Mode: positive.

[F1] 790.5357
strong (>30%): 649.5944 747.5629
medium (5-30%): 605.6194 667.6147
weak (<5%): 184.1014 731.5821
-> Best ion formula, uncertain: C43H78NNaO8P+. A better scan would help confirm this. Much of the strong signal is not assigned to this ion. tR 1286 s.

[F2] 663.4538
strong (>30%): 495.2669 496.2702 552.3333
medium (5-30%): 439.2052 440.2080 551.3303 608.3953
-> [M+H]+ of C42H63O4P, probably Tris(2,4-di-tert-butylphenyl)phosphate, CC(C)(C)c1ccc(OP(=O)(Oc2ccc(C(C)(C)C)cc2C(C)(C)C)Oc2ccc(C(C)(C)C)cc2C(C)(C)C)c(C(C)(C)C)c1. tR 1288 s.

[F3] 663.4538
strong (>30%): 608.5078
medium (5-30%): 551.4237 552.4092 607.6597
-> Ion formula C42H64O4P+; adduct and structure open. A better scan would help confirm this. Much of the strong signal is not assigned to this ion. tR 1288 s.

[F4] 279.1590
strong (>30%): 149.0236 [C8H5O3+]
medium (5-30%): 279.1565 [C16H23O4+ precursor]
weak (<5%): 90.9562 107.1089 123.0809 135.0817 137.0972 145.1007 219.0991 261.2204
-> Tentatively Dibutyl phthalate, CCCCOC(=O)c1ccccc1C(=O)OCCCC or a related isomer (C16H22O4, [M+H]+). Class: Benzene and substituted derivatives. (p = 0.51). tR 1290 s.
Possible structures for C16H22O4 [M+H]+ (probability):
0.51 Dibutyl phthalate, CCCCOC(=O)c1ccccc1C(=O)OCCCC
0.07 Diisobutyl phthalate, CC(C)COC(=O)c1ccccc1C(=O)OCC(C)C
0.05 MEHP, CCCCC(CC)COC(=O)c1ccccc1C(=O)O
0.37 something else

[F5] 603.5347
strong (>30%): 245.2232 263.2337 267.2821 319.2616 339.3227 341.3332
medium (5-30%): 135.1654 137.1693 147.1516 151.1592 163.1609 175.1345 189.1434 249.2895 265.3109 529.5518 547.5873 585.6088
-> Best ion formula, uncertain: C39H71O4+. tR 1294 s.

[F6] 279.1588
strong (>30%): 149.0236 [C8H5O3+]
medium (5-30%): 137.0965 [C9H13O+] 279.1569 [C16H23O4+ precursor]
weak (<5%): 109.1007 111.0697 121.1014 135.1178 151.1112 184.8853 193.1585 215.8805 221.1443 235.9152
-> Tentatively Dibutyl phthalate, CCCCOC(=O)c1ccccc1C(=O)OCCCC or a related isomer (C16H22O4, [M+H]+). Class: Benzene and substituted derivatives. (p = 0.50). tR 1303 s.
Possible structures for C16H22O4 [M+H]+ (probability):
0.50 Dibutyl phthalate, CCCCOC(=O)c1ccccc1C(=O)OCCCC
0.07 Diisobutyl phthalate, CC(C)COC(=O)c1ccccc1C(=O)OCC(C)C
0.05 MEHP, CCCCC(CC)COC(=O)c1ccccc1C(=O)O
0.38 something else

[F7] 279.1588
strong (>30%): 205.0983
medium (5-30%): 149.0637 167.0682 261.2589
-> Ion formula C16H23O4+; adduct and structure open. A better scan would help confirm this. Much of the strong signal is not assigned to this ion. tR 1303 s.

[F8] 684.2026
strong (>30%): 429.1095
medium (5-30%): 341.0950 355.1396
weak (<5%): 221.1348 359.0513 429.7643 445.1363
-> Reads as siloxane background ion. A better scan would help confirm this. (p = 0.93). tR 1310 s.

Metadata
Organism or sample type: Homo sapiens
Instrument: LTQ Orbitrap Velos
Treatment: mock infection (no virus)
Method: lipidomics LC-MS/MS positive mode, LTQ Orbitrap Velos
Time: 48 h
Material: hepatocarcinoma cell line cells
Extract: chloroform/methanol lipid phase (MPLEx)
Title: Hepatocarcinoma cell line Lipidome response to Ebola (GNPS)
Tags: omics, lipidomics, Ebola
